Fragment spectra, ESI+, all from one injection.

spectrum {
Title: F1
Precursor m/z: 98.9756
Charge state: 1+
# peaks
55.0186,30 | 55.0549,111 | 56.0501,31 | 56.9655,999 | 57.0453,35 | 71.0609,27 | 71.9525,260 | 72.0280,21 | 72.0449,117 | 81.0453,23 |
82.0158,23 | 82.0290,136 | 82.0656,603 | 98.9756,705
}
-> Neutral losses: C2H2O to 56.9655. No formula scored well. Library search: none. It comes off at 15.3 min.

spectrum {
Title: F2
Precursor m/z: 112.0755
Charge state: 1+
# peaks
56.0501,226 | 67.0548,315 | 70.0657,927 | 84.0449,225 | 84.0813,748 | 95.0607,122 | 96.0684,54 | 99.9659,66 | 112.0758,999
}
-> Likely formula C6H9NO ([M+H]+, ion C6H10NO+). (p = 0.78). It comes off at 14.8 min.
Peak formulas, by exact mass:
  56.0501 = C3H6N+ (loss of C3H4O)
  67.0548 = C5H7+ (loss of CH3NO)
  70.0657 = C4H8N+ (loss of C2H2O)
  84.0449 = C4H6NO+ (loss of C2H4)
  84.0813 = C5H10N+ (loss of CO)
  112.0758 = C6H10NO+ precursor
Structure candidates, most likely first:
  4% cycloleucine, NC1(C(=O)O)CCCC1 as [M+H-H2O]+
  3% 2-ethyl-1H-pyrrol-3-ol, CCc1[nH]ccc1O as [M+H]+
  3% 3-ethylfuran-2-amine, CCc1ccoc1N as [M+H]+
  90% something else

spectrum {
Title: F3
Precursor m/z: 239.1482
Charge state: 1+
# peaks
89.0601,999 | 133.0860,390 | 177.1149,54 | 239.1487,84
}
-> Likely pentaethylene glycol, OCCOCCOCCOCCOCCO or a close isomer (C10H22O6, [M+H]+). (p = 0.81). It comes off at 13.7 min.
Peak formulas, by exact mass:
  89.0601 = C4H9O2+ (loss of C6H14O4)
  133.0860 = C6H13O3+ (loss of C4H10O3)
  239.1487 = C10H23O6+ precursor
Structure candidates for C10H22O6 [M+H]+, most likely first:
  45% pentaethylene glycol, OCCOCCOCCOCCOCCO
  55% something else

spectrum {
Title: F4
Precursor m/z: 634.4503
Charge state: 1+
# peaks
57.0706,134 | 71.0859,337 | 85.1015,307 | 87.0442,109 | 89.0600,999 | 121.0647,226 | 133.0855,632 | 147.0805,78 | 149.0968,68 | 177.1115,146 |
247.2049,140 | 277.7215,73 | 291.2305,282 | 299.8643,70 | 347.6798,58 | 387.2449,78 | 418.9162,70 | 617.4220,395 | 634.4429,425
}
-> Tentatively Nonoxynol-9, CCCCCCCCCc1ccc(OCCOCCOCCOCCOCCOCCOCCOCCOCCO)cc1 (C33H60O10, [M+NH4]+). (p = 0.53). It comes off at 17.9 min.
Peak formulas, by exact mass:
  57.0706 = C4H9+
  71.0859 = C5H11+
  85.1015 = C6H13+
  87.0442 = C4H7O2+
  89.0600 = C4H9O2+
  121.0647 = C8H9O+
  133.0855 = C6H13O3+
  147.0805 = C10H11O+
  149.0968 = C10H13O+
  177.1115 = C8H17O4+
  247.2049 = C17H27O+
Structure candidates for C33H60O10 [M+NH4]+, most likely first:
  53% Nonoxynol-9, CCCCCCCCCc1ccc(OCCOCCOCCOCCOCCOCCOCCOCCOCCO)cc1
  8% CCCCCCC(C)(C)c1ccc(OCCOCCOCCOCCOCCOCCOCCOCCOCCO)cc1
  6% CCC(C)CC(C)(CC)c1ccc(OCCOCCOCCOCCOCCOCCOCCOCCOCCO)cc1
  6% CCC(C)CCC(CC)c1ccc(OCCOCCOCCOCCOCCOCCOCCOCCOCCO)cc1
  27% something else

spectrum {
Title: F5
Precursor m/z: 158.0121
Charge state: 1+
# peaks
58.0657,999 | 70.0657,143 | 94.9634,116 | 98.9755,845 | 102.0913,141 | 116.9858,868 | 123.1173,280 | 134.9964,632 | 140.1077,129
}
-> No formula scored well. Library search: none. It comes off at 15.9 min.

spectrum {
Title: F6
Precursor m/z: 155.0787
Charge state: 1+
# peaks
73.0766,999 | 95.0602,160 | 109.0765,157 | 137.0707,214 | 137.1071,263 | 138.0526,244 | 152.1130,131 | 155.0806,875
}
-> Likely formula C5H12N2O2 ([M+Na]+, ion C5H12N2NaO2+). A better scan would help confirm this. (p = 0.86). It comes off at 13.7 min.
Peak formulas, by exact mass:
  73.0766 = C3H9N2+ (loss of C2H3NaO2)
  95.0602 = C5H7N2+ (loss of H5NaO2)
  138.0526 = C5H9NNaO2+ (loss of NH3)
  155.0806 = C5H12N2NaO2+ precursor
Structure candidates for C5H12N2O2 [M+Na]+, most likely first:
  17% Ornithine, NCCCC(N)C(=O)O
  10% 3,5-diaminopentanoic acid, NCCC(N)CC(=O)O
  73% something else

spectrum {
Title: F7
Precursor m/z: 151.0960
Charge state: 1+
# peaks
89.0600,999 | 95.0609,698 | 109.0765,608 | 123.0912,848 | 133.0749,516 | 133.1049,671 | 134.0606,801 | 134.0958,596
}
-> Likely formula C6H14O4 ([M+H]+, ion C6H15O4+). It comes off at 18.0 min.

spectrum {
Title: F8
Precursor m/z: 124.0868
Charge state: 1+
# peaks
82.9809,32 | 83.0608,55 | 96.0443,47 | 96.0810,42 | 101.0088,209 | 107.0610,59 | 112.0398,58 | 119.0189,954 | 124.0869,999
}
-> Ion formula probably C6H10N3+. The call may need more than this one scan. It comes off at 15.9 min.

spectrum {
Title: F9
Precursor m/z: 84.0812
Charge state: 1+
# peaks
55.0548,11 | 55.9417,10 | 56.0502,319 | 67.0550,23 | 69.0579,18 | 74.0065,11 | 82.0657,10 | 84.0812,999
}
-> Neutral losses: C2H4 to 56.0502. Fragments with one fitting formula: 67.0550 C5H7+, 56.0502 C3H6N+. No formula scored well. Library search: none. It comes off at 15.9 min.

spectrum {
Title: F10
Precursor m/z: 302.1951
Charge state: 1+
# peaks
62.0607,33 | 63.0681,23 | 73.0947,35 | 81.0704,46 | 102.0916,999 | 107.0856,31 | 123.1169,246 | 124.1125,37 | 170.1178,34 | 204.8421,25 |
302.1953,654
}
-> Tentatively CC1(C)CC(OC(=O)CCC(=O)O)CC(C)(C)N1CCO or a related isomer (C15H27NO5, [M+H]+). (p = 0.52). It comes off at 18.5 min.
Peak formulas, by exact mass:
  81.0704 = C6H9+
  102.0916 = C5H12NO+
  123.1169 = C9H15+ (loss of C6H13NO5)
  302.1953 = C15H28NO5+ precursor
Structure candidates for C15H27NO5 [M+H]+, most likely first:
  38% CC1(C)CC(OC(=O)CCC(=O)O)CC(C)(C)N1CCO
  5% CC1(C)CC(O)CC(C)(C)N1CCOC(=O)CCC(=O)O
  4% CCON1C(C)(C)CC(OC(=O)CCC(=O)O)CC1(C)C
  3% CC(O)N1C(C)(C)CC(OC(=O)CCC(=O)O)CC1(C)C
  50% something else

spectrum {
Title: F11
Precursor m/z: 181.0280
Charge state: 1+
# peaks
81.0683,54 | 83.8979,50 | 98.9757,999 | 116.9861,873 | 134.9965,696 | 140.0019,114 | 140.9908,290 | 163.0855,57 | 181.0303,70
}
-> Likely calcium adduct ion: CaC6H9N2O2+. (p = 0.89). It comes off at 16.7 min.

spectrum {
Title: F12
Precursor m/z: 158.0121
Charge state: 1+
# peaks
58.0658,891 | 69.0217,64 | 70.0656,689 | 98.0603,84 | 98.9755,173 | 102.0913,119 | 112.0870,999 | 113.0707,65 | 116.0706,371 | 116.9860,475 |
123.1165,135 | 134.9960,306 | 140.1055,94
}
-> No formula scored well. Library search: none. It comes off at 15.3 min.

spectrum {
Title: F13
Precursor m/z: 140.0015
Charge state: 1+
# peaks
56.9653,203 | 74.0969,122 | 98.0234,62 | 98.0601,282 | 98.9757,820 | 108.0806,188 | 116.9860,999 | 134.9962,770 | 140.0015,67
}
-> Likely inorganic or metal-containing ion. (p = 0.80). It comes off at 18.9 min.

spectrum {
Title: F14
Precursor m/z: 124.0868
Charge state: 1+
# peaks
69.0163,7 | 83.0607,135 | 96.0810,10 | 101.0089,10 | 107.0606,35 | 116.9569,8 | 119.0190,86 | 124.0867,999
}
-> Ion formula C6H10N3+; adduct and structure open. A better scan would help confirm this. (p = 0.97). It comes off at 18.9 min.
Peak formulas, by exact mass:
  83.0607 = C4H7N2+ (loss of C2H3N)
  107.0606 = C6H7N2+ (loss of NH3)
  124.0867 = C6H10N3+ precursor

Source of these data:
Source: Homo sapiens
Instrument: Q-Exactive HF
Run details: treatment: before mindfulness training (control); time: before training
Study: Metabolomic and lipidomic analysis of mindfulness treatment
Keywords: Metabolomics, lipidomics, LC-MS, mindfulness meditation
